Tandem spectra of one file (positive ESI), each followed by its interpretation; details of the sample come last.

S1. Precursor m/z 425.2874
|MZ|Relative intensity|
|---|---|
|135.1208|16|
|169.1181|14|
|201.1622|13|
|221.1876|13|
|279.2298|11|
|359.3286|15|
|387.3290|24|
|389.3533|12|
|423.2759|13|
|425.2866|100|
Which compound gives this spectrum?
Tentative composition C22H42NaO6+. Another ion of the same compound would help confirm this. Elutes at 319 s.

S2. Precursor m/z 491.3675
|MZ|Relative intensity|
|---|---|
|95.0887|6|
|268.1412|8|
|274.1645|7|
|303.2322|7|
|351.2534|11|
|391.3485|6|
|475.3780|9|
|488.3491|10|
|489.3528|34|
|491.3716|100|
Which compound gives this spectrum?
Tentative composition C30H51O5+. This scan alone may not settle the call. Elutes at 323 s.

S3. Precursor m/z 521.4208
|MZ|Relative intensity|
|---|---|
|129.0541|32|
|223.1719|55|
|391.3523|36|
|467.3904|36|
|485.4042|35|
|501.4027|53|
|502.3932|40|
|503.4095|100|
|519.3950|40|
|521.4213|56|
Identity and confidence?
Tentative composition C32H57O5+. This scan alone may not settle the call. Some main peaks are unassigned, so the spectrum may be mixed. Elutes at 321 s.

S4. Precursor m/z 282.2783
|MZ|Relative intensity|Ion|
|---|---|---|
|81.0678|7||
|111.1175|8|C8H15+ (C10H21NO lost)|
|114.0918|7|C6H12NO+ (C12H24 lost)|
|135.1160|10|C10H15+ (C8H21NO lost)|
|142.1212|7|C8H16NO+ (C10H20 lost)|
|165.1647|7|C12H21+ (C6H15NO lost)|
|177.1656|6||
|247.2410|22|C18H31+ (H2O + NH3 lost)|
|265.2524|27|C18H33O+ (NH3 lost)|
|282.2784|100|precursor|
What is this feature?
A weak lead: FA 18:1 amide, C18H35NO, [M+H]+. Estimated probability 0.64. Elutes at 314 s.

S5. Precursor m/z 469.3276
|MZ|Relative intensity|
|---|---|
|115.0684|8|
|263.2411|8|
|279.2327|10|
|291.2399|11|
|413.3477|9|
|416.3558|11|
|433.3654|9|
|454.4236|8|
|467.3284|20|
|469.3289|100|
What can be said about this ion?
Tentative composition C28H46NaO4+. Another ion of the same compound would help confirm this. Elutes at 322 s.

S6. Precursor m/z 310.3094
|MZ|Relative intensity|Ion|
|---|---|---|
|86.0597|11|C4H8NO+|
|99.0786|8|C6H11O+|
|111.0832|7||
|114.0919|9|C6H12NO+ (C14H28 lost)|
|123.1136|9||
|125.1302|10|C9H17+ (C11H23NO lost)|
|135.1142|11||
|275.2701|24|C20H35+ (H2O + NH3 lost)|
|293.2833|26|C20H37O+ (NH3 lost)|
|310.3095|100|precursor|
Which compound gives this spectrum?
Likely the lipid FA 20:1 amide (C20H39NO, [M+H]+). Estimated probability 0.74. Elutes at 335 s.

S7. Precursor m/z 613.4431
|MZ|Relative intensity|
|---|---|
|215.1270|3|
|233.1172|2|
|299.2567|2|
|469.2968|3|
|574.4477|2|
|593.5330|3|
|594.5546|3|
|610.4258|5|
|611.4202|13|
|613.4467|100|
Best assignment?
Tentative composition C36H62NaO6+. Another ion of the same compound would help confirm this. Elutes at 328 s.

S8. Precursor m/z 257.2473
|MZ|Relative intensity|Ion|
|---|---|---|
|85.1019|11|C6H13+ (C10H20O2 lost)|
|95.0824|6||
|103.0751|22|C5H11O2+ (C11H22 lost)|
|109.1011|6|C8H13+ (C8H20O2 lost)|
|117.0891|6|C6H13O2+ (C10H20 lost)|
|153.1267|6||
|157.1313|6||
|160.1500|5||
|173.1516|6|C10H21O2+ (C6H12 lost)|
|257.2483|100|precursor|
What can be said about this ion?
Ion C16H33O2+, likely [M+H]+ of C16H32O2; structure open. Estimated probability 0.89. Elutes at 326 s.
Structure candidates for C16H32O2 [M+H]+, most likely first: Methyl pentadecanoate, CCCCCCCCCCCCCCC(=O)OC 0.44; Palmitic acid, CCCCCCCCCCCCCCCC(=O)O 0.03; not listed 0.53

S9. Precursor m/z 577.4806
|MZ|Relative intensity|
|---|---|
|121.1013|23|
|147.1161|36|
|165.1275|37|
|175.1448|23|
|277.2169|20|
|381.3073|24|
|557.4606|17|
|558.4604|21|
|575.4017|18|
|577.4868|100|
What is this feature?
Tentative composition C36H65O5+. This scan alone may not settle the call. Elutes at 332 s.

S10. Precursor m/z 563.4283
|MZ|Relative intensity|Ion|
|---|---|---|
|247.1664|6||
|248.1709|2||
|265.2543|5||
|283.2637|4|C18H35O2+|
|339.2502|54||
|340.2539|12||
|547.5051|2||
|561.4146|11||
|563.4286|100|precursor|
What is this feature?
Ion C32H60NaO6+, likely [M+Na]+ of C32H60O6; structure open. Estimated probability 0.76. Elutes at 329 s.

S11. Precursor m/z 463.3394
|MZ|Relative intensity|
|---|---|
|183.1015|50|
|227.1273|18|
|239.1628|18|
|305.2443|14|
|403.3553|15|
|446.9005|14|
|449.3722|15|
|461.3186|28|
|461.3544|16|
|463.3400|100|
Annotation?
Tentative composition C28H47O5+. This scan alone may not settle the call. Elutes at 316 s.

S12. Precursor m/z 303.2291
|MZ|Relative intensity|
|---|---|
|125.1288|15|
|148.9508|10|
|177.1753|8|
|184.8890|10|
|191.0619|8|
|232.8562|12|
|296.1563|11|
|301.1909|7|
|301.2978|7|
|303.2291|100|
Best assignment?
The ion is C18H32NaO2+. Another ion of the same compound would help confirm this. Elutes at 316 s.

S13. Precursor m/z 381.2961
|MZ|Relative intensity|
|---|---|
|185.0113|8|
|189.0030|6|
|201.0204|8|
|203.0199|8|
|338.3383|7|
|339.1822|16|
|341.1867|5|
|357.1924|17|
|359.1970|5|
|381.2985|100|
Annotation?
Tentative composition C21H42NaO4+. Another ion of the same compound would help confirm this. Elutes at 330 s.

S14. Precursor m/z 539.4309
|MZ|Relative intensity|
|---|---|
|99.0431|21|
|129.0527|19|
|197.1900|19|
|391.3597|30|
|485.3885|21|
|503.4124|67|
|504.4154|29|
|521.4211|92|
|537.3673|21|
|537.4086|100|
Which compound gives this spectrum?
Tentative composition C32H59O6+. This scan alone may not settle the call. Elutes at 320 s.

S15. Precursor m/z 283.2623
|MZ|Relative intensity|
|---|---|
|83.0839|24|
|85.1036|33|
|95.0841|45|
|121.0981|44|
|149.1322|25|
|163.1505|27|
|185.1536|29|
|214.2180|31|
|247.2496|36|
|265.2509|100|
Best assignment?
Likely the lipid FA 18:1 (C18H34O2, [M+H]+). Some main peaks are unassigned, so the spectrum may be mixed. Elutes at 331 s.

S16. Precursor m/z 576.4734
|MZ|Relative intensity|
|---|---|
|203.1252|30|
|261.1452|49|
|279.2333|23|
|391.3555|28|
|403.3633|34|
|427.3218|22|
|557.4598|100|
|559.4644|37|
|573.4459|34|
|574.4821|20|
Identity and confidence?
Unassigned. Elutes at 349 s.

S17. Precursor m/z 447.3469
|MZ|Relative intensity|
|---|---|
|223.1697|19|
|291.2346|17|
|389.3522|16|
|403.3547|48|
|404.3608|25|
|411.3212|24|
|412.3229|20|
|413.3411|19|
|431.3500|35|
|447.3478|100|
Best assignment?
Tentative composition C28H47O4+. This scan alone may not settle the call. Elutes at 322 s.

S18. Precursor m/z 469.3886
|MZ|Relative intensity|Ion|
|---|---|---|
|103.0383|15|C4H7O3+|
|291.2334|25||
|349.3477|29|C24H45O+ (C4H8O4 lost)|
|367.3596|20||
|397.3423|18|C28H45O+ (H8O4 lost)|
|405.3708|15|C27H49O2+ (CH2O2 + H2O lost)|
|415.3573|96|C28H47O2+ (3 H2O lost)|
|416.3661|21||
|433.3692|100|C28H49O3+ (2 H2O lost)|
|434.3702|39||
What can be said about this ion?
Tentative composition C28H53O5+. Estimated probability 0.74. Elutes at 324 s.

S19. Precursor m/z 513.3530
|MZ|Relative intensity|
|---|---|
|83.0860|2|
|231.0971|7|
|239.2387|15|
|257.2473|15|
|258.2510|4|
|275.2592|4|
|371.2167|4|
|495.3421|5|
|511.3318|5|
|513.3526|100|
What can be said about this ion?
Tentative composition C32H49O5+. This scan alone may not settle the call. Elutes at 326 s.

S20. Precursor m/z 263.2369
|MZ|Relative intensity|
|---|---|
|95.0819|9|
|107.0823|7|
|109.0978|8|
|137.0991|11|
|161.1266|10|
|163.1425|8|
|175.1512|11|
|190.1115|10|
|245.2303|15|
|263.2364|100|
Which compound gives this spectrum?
The ion is C18H31O+. Elutes at 316 s.

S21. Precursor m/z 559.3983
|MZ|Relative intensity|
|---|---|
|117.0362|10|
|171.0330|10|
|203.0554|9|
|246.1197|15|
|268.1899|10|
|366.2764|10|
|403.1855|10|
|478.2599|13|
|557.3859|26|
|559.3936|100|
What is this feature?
Tentative composition C34H55O6+. Another ion of the same compound would help confirm this. Elutes at 308 s.

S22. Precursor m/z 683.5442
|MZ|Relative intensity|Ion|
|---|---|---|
|132.0999|7||
|205.0820|7||
|271.2020|6||
|326.7169|7||
|331.0973|7||
|350.2093|12||
|353.2628|100|C19H38NaO4+|
|354.2699|37||
|385.2783|7||
|484.3213|9||
Identity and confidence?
The ion is C38H76NaO8+. This scan alone may not settle the call. Estimated probability 0.90. Elutes at 313 s.

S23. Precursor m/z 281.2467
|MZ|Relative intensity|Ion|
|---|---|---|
|83.0847|74|C6H11+ (C12H22O2 lost)|
|97.0992|36|C7H13+ (C11H20O2 lost)|
|109.0992|31|C8H13+ (C10H20O2 lost)|
|111.1130|34||
|125.1287|27||
|135.1170|34|C10H15+ (C8H18O2 lost)|
|137.1321|28|C10H17+ (C8H16O2 lost)|
|151.1106|34|C10H15O+ (C8H18O lost)|
|245.2265|61|C18H29+ (2 H2O lost)|
|263.2372|100|C18H31O+ (H2O lost)|
Best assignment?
Ion C18H33O2+, likely [M+H]+ of C18H32O2; structure open. Estimated probability 0.79. Elutes at 316 s.

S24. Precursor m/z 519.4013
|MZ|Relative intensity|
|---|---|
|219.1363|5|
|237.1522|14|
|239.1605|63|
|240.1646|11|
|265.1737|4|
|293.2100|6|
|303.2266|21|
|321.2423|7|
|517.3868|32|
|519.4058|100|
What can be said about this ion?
Tentative composition C32H55O5+. This scan alone may not settle the call. Elutes at 346 s.

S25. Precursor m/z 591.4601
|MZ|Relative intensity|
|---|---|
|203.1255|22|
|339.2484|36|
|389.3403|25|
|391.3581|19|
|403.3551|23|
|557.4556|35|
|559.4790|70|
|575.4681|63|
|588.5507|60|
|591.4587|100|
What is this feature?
Tentative composition C36H63O6+. This scan alone may not settle the call. Elutes at 343 s.

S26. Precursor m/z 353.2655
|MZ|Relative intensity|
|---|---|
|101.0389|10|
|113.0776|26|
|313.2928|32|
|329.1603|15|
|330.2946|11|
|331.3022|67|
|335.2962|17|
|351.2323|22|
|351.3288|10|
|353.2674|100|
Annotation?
Tentative composition C19H38NaO4+. Another ion of the same compound would help confirm this. Some main peaks are unassigned, so the spectrum may be mixed. Elutes at 311 s.

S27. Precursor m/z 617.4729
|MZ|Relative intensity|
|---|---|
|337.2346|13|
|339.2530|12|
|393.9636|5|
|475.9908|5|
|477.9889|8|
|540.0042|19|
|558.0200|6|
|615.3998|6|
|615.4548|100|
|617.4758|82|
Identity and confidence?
Tentative composition C36H66NaO6+. Elutes at 340 s.

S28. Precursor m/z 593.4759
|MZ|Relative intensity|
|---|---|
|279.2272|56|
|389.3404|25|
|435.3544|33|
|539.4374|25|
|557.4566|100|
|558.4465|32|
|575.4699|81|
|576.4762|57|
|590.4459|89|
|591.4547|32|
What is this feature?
Tentative composition C36H65O6+. Elutes at 334 s.

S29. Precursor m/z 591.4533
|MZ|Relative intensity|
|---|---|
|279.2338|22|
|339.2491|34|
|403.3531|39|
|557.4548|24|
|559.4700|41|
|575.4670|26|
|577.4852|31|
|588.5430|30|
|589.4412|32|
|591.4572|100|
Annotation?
Tentative composition C34H64NaO6+. Another ion of the same compound would help confirm this. Elutes at 342 s.

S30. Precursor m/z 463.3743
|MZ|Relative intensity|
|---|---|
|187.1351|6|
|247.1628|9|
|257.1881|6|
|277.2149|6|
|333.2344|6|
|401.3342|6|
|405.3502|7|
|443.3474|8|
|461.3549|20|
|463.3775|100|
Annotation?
Tentative composition C29H51O4+. This scan alone may not settle the call. Elutes at 331 s.

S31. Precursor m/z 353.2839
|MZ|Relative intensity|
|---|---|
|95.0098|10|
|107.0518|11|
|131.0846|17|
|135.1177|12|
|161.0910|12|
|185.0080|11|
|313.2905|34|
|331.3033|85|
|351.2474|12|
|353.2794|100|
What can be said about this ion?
Small ions: 135.1177 C10H15+. Elutes at 327 s.

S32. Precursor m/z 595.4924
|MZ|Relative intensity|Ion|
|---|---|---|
|279.2317|41|C18H31O2+|
|391.3552|49|C26H47O2+|
|403.3560|37|C27H47O2+ (C9H20O4 lost)|
|559.4692|78|C36H63O4+ (2 H2O lost)|
|560.4722|51||
|575.4682|59||
|577.4818|100|C36H65O5+ (H2O lost)|
|578.4848|38||
|592.4540|52||
|593.4759|49||
Annotation?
Tentative composition C36H67O6+. Estimated probability 0.59. Elutes at 340 s.

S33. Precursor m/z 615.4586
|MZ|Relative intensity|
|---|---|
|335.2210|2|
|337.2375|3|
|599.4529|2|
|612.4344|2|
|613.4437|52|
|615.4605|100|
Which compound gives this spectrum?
Ion C36H64NaO6+, likely [M+Na]+ of C36H64O6; structure open. Elutes at 329 s.

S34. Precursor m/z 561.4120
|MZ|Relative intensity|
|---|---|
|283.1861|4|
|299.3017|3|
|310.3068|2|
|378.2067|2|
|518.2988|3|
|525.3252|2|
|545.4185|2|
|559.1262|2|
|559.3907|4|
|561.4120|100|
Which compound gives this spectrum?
Tentative composition C32H58NaO6+. This scan alone may not settle the call. Elutes at 324 s.

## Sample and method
Organism: Homo sapiens
MS platform: maXis
Study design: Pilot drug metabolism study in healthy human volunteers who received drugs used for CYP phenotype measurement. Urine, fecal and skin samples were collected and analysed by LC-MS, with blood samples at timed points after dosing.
Data set: DrugMetabolism
Tags: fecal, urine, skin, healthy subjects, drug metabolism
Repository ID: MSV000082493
